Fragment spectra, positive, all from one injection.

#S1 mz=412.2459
105.0687 26 C8H9+
119.0829 28 C9H11+
121.0983 28
126.0196 100 C2H8NO3S+
131.0815 19
133.0986 24 C10H13+
135.1148 18 C10H15+
147.1134 30
175.1448 17 C13H19+
203.1768 23 C15H23+
245.2230 33 C18H29+
269.2228 31 C20H29+
287.2332 54 C20H31O+
412.2440 23 precursor
Annotation: A weak lead: FA 20:4 amide of taurine, C22H37NO4S, [M+H]+. (p = 0.66). Retention 6.9 min.

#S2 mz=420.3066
91.0532 4 C7H7+
119.0476 12 C8H7O+
123.0424 16 C7H7O2+
136.0738 100 C8H10NO+
137.0773 8
147.0418 11 C9H7O2+
165.0524 61 C9H9O3+
166.0559 6
182.0787 36 C9H12NO3+
183.0827 3
Annotation: Likely Tyr-C16:0, CCCCCCCCCCCCCCCC(=O)NC(Cc1ccc(O)cc1)C(=O)O or a close isomer (C25H41NO4, [M+H]+). Likely class: Carboxylic acids and derivatives. (p = 0.82). Retention 8.0 min.
Ranked candidates for C25H41NO4 [M+H]+: 0.82 Tyr-C16:0, CCCCCCCCCCCCCCCC(=O)NC(Cc1ccc(O)cc1)C(=O)O; 0.18 none of these

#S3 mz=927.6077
173.0188 3
292.2960 19 C20H38N+
293.3003 6
310.3063 13 C20H40NO+
311.3083 3
390.2693 4
446.2972 11
464.3080 100
465.3109 28
466.3128 4
Annotation: Ion formula probably C46H93N2O12P2+. (p = 0.53). Retention 7.3 min.

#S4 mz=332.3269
91.0531 6 C7H7+
119.0842 100 C9H11+
120.0876 11
212.2354 15 C14H30N+
214.2487 3
332.3271 9 precursor
Annotation: Likely dodecyl-[(4-ethylphenyl)methyl]-dimethylazanium, CCCCCCCCCCCC[N+](C)(C)Cc1ccc(CC)cc1 or a close isomer (C23H42N, [M]+). Likely class: Benzene and substituted derivatives. (p = 0.72). Retention 7.4 min.
Ranked candidates for C23H42N [M]+: 0.72 dodecyl-[(4-ethylphenyl)methyl]-dimethylazanium, CCCCCCCCCCCC[N+](C)(C)Cc1ccc(CC)cc1; 0.28 none of these

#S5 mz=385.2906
81.0690 23 C6H9+
95.0839 45 C7H11+
105.0684 7 C8H9+
107.0841 12 C8H11+
109.0992 8 C8H13+
119.0835 18 C9H11+
133.0998 12 C10H13+
135.1144 62 C10H15+
137.1304 100 C10H17+
153.1252 60 C10H17O+
155.1406 45 C10H19O+
161.1302 44 C12H17+
171.1355 14 C10H19O2+
179.1412 28 C12H19O+
Annotation: Ion formula probably C22H41O5+. (p = 0.72). Retention 7.9 min.

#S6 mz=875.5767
155.0084 4
266.2801 27 C18H36N+
267.2840 5
284.2905 16 C18H38NO+
285.2944 3
364.2555 5 C18H39NO4P+
420.2814 13
438.2919 100
439.2949 26
440.2984 4
Annotation: Ion formula probably C42H89N2O12P2+. (p = 0.58). Retention 7.1 min.

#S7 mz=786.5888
176.9899 3
184.0707 100 C5H15NO4P+
185.0745 7
321.2348 3
427.2541 4
445.2645 76 C23H42O6P+
446.2671 17
488.3055 84 C25H47NO6P+
489.3082 24
490.3120 3
605.5408 4
786.5924 10 precursor
Annotation: Ion formula probably C44H85NO8P+. (p = 0.72). Retention 7.8 min.

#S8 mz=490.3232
104.1069 6 C5H14NO+
124.9982 11 C2H6O4P+
155.0084 8 C3H8O5P+
184.0706 10 C5H15NO4P+
240.0992 7
318.3122 100 C22H40N+
319.3136 31
320.3156 5
336.3216 26 C22H42NO+
337.3217 9
353.2995 9 C22H41O3+
416.2844 18
472.3136 6 C25H47NO5P+ (H2O lost)
490.3237 18 precursor
Annotation: C25H49NO6P+; most likely C25H48NO6P as [M+H]+. No structure assigned. Likely class: Glycerophospholipids. (p = 0.84). Retention 7.5 min.
Ranked candidates for C25H48NO6P [M+H]+: 0.06 CCC=CCC=CCC=CCCCCCCCCCCNCCOP(=O)(O)OCC(O)CO (in silico); 0.04 CCCCCCCCC=CCCCCCCCCC#COCC(O)COP(=O)(O)OCCN; 0.90 none of these

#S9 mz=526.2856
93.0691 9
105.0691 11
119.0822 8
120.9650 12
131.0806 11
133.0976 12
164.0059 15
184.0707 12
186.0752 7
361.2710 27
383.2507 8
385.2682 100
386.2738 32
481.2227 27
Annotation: Composition C27H45NO7P+; not identified further. Retention 6.7 min.

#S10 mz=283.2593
81.0687 37 C6H9+
83.0846 44 C6H11+
93.0686 55 C7H9+
95.0842 59 C7H11+
97.0634 46 C6H9O+
97.0997 48 C7H13+
107.0838 78 C8H11+
109.0991 44 C8H13+
121.0994 82 C9H13+
125.0938 32 C8H13O+
135.1144 100 C10H15+
139.1097 35 C9H15O+
149.1301 70 C11H17+
163.1457 36
Annotation: C18H35O2+; most likely C18H34O2 as [M+H]+. No structure assigned. Likely class: Fatty Acyls. (p = 0.87). Retention 7.6 min.

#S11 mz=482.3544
86.0952 11 C5H12N+
104.1053 83 C5H14NO+
105.1086 5
124.9977 31 C2H6O4P+
166.0601 4 C5H13NO3P+
181.0231 9 C5H10O5P+
184.0704 100 C5H15NO4P+
185.0734 6
240.0953 9 C8H19NO5P+
339.2849 4 C21H39O3+
480.3383 30
482.3539 73 precursor
Annotation: Likely the lipid LPC O-16:0 (C24H52NO6P, [M+H]+). (p = 0.75). Retention 7.2 min.

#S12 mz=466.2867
104.1054 3
155.0073 3
184.0710 5 C5H15NO4P+
294.2746 16 C19H36NO+
295.2783 4
325.2696 100 C20H37O3+
326.2723 21
327.2755 3
Annotation: A weak lead: LPE 17:1, C22H44NO7P, [M+H]+. (p = 0.54). Retention 6.9 min.

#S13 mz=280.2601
81.0692 70 C6H9+
83.0849 43 C6H11+
93.0688 29 C7H9+
95.0846 100 C7H11+
97.0995 33 C7H13+
105.0688 45 C8H9+
107.0839 33 C8H11+
109.0989 68 C8H13+
119.0837 47 C9H11+
123.1157 29 C9H15+
133.0993 54 C10H13+
147.1152 55 C11H15+
245.2237 25 C18H29+ (H2O + NH3 lost)
263.2343 32 C18H31O+ (NH3 lost)
Annotation: A weak lead: FA 18:2 amide, C18H33NO, [M+H]+. (p = 0.67). Retention 8.0 min.

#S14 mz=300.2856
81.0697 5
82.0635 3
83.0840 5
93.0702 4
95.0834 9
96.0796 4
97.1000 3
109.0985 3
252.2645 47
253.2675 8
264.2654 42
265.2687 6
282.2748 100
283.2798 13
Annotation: Mass differences fit H2O to 282.2748, 2 H2O to 264.2654. Formula candidates: C18H38NO2+ (74% of fragment height). Top candidate: [M+H]+ of C18H37NO2. Under C18H38NO2+: fragment formulas: 282.2748 C18H36NO+, 264.2654 C18H34N+, 252.2645 C17H34N+, 95.0834 C7H11+, 93.0702 C7H9+, 83.0840 C6H11+, 81.0697 C6H9+. Retention 6.6 min.

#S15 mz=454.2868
155.0080 4
239.2337 3
282.2743 15 C18H36NO+
313.2697 100 C19H37O3+
314.2734 19
Annotation: A weak lead: LPE 16:0, C21H44NO7P, [M+H]+. A better scan would help confirm this. (p = 0.56). Retention 6.9 min.

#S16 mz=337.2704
79.0532 20 C6H7+
81.0686 77 C6H9+
91.0526 24 C7H7+
93.0681 37 C7H9+
95.0845 100 C7H11+
105.0677 29 C8H9+
107.0832 26 C8H11+
109.0996 55 C8H13+
119.0834 19 C9H11+
123.1150 22 C9H15+
133.0990 42 C10H13+
135.1147 21 C10H15+
263.2352 18 C18H31O+ (C3H6O2 lost)
337.2703 95 precursor
Annotation: A weak lead: MG 18:2, C21H38O4, [M+H-H2O]+. (p = 0.58). Retention 8.1 min.

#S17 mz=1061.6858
129.0532 15 C6H9O3+
135.1145 20 C10H15+
137.1308 70 C10H17+
153.1254 75 C10H17O+
155.1405 82 C10H19O+
161.1298 24 C12H17+
171.1355 100 C10H19O2+
179.1405 91 C12H19O+
197.1516 74 C12H21O2+
215.1623 27 C12H23O3+
293.1183 23 C12H21O8+
367.2802 41 C22H39O4+
385.2893 29
530.3524 47
Annotation: Ion formula probably C56H101O18+. This ion alone may not settle the call. (p = 0.73). Retention 8.0 min.

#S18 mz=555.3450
169.0444 4 C6H10NaO4+
187.0552 4 C6H12NaO5+
239.1590 24 C12H24NaO3+
240.1625 4
279.2286 1
385.2158 25
386.2194 5
409.2886 34 C22H42NaO5+
410.2929 10
411.2957 1
555.3448 100 precursor
Annotation: Tentatively CCCCCCCCCC(CC(=O)OC(CCCCCCC)CC(=O)O)OC1OC(C)C(O)C(O)C1O or a related isomer (C28H52O9, [M+Na]+). Likely class: Fatty Acyls. A better scan would help confirm this. (p = 0.51). Retention 8.2 min.
Ranked candidates for C28H52O9 [M+Na]+: 0.31 CCCCCCCCCC(CC(=O)OC(CCCCCCC)CC(=O)O)OC1OC(C)C(O)C(O)C1O; 0.08 CCCCCCCCCC(CC(=O)O)OC(=O)CC(CCCCCCC)OC1OC(C)C(O)C(O)C1O; 0.61 none of these

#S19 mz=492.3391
155.0079 8 C3H8O5P+
320.3275 100 C22H42N+
321.3309 23
338.3375 27 C22H44NO+
339.3408 6
418.3032 8 C22H45NO4P+ (C3H6O2 lost)
419.3026 3
474.3316 7 C25H49NO5P+ (H2O lost)
492.3384 12 precursor
Annotation: Likely the lipid LPE O-20:2 (C25H50NO6P, [M+H]+). (p = 0.88). Retention 7.9 min.

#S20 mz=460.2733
120.9636 6
145.9956 5 C2H6NNaO3P+
154.9396 3
176.9886 32
194.9987 6
266.2789 3
337.2670 7 C19H38NaO3+
399.2209 4
417.2313 100 C19H39NaO6P+ (C2H5N lost)
418.2368 20
433.1952 3
451.2087 5
460.2727 8 precursor
Annotation: A weak lead: LPE O-16:1, C21H44NO6P, [M+Na]+. (p = 0.53). Retention 7.1 min.

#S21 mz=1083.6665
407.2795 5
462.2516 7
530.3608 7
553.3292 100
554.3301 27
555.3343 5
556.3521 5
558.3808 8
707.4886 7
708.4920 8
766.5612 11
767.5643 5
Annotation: Composition C56H100NaO18+; not identified further. This ion alone may not settle the call. Much of the strong signal is not assigned to this ion. Retention 8.0 min.

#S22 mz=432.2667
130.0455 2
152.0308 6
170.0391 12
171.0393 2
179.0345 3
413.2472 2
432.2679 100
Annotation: Composition C23H39NNaO5+; not identified further. This ion alone may not settle the call. Retention 7.5 min.

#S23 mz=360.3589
91.0518 4 C7H7+
117.0673 5 C9H9+
119.0839 100 C9H11+
120.0873 9
240.2648 32 C16H34N+
241.2692 3
242.2775 5
318.3109 3
360.3576 13 precursor
Annotation: Tentatively (4-ethylphenyl)methyl-dimethyl-tetradecylazanium, CCCCCCCCCCCCCC[N+](C)(C)Cc1ccc(CC)cc1 or a related isomer (C25H46N, [M]+). Likely class: Benzene and substituted derivatives. (p = 0.61). Retention 8.1 min.
Ranked candidates for C25H46N [M]+: 0.61 (4-ethylphenyl)methyl-dimethyl-tetradecylazanium, CCCCCCCCCCCCCC[N+](C)(C)Cc1ccc(CC)cc1; 0.39 none of these

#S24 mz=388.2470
81.0691 6 C6H9+
95.0839 12 C7H11+
108.0096 9 C2H6NO2S+
109.0746 8
109.0998 10 C8H13+
119.0839 4 C9H11+
121.0989 4 C9H13+
123.1147 4
126.0198 100 C2H8NO3S+
126.1001 5
133.0993 6 C10H13+
147.1145 4
245.2221 4
263.2332 6 C18H31O+
Annotation: Likely the lipid FA 18:2 amide of taurine (C20H37NO4S, [M+H]+). (p = 0.81). Retention 6.9 min.

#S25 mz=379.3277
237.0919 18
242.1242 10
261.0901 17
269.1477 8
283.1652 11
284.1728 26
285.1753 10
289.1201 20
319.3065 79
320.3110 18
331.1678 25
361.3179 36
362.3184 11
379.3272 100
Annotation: Mass differences fit H2O to 361.3179, C2H4O2 to 319.3065. Retention 7.3 min.

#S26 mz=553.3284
169.0446 3 C6H10NaO4+
187.0548 4 C6H12NaO5+
237.1433 33 C12H22NaO3+
238.1463 5
383.1995 26
384.2014 5
407.2722 36 C22H40NaO5+
408.2757 10
409.2785 1
432.2936 1
553.3284 100 precursor
Annotation: C28H50NaO9+; most likely C28H50O9 as [M+Na]+. No structure assigned. Likely class: Fatty Acyls. (p = 1.00). Retention 7.9 min.
Ranked candidates for C28H50O9 [M+Na]+: 0.30 CCCCCCC=CCC(CC(=O)OC(CCCCCCC)CC(=O)O)OC1OC(C)C(O)C(O)C1O; 0.06 CCCCC=CCC(CC(=O)OC(CCCCCCCCC)CC(=O)O)OC1OC(C)C(O)C(O)C1O; 0.64 none of these

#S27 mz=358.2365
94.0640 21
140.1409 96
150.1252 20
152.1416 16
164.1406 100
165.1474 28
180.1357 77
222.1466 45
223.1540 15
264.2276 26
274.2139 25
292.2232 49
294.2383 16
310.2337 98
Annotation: Formula candidates: C22H32NO3+ (89% of fragment height); C19H36NO3S+ (92% of fragment height). Top candidate: [M+H]+ of C22H31NO3. Under C22H32NO3+: assigned ions: 292.2232 C18H30NO2+, 274.2139 C18H28NO+, 222.1466 C13H20NO2+, 180.1357 C11H18NO+, 164.1406 C11H18N+, 152.1416 C10H18N+, 150.1252 C10H16N+, 140.1409 C9H18N+, 94.0640 C6H8N+. Retention 7.3 min.

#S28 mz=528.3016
106.0492 16 C3H8NO3+
119.0827 10
133.0989 9 C10H13+
153.1240 8
155.0077 10 C3H8O5P+
184.0693 18
240.1584 31 C13H22NO3+
254.1708 36 C14H24NO3+
258.1671 10 C13H24NO4+
272.1820 9 C14H26NO4+
356.2912 23 C24H38NO+
357.2959 12 C21H41O4+
387.2841 100 C25H39O3+
388.2888 32
Annotation: Ion formula probably C27H47NO7P+. The call may need more than this one scan. (p = 0.54). Retention 7.1 min.

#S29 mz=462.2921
95.0845 5 C7H11+
98.9829 3
109.0988 4 C8H13+
121.0998 4
155.0076 5 C3H8O5P+
290.2808 100 C20H36N+
291.2844 26
292.2812 3
308.2912 45 C20H38NO+
309.2948 9
388.2570 11 C20H39NO4P+ (C3H6O2 lost)
426.1953 10
444.2811 11 C23H43NO5P+ (H2O lost)
462.2916 24 precursor
Annotation: Likely the lipid LPE O-18:3 (C23H44NO6P, [M+H]+). (p = 0.87). Retention 6.9 min.

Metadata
Source given for the study: food metagenome
Acquired on: maXis
Preparation in this study: Ethanol extraction (FoodOmics protocol); C18 reversed-phase UHPLC; Bruker maXis Impact qTOF, positive polarity, MS and MS/MS.
Material: turkey
Extract: ethanol
Method: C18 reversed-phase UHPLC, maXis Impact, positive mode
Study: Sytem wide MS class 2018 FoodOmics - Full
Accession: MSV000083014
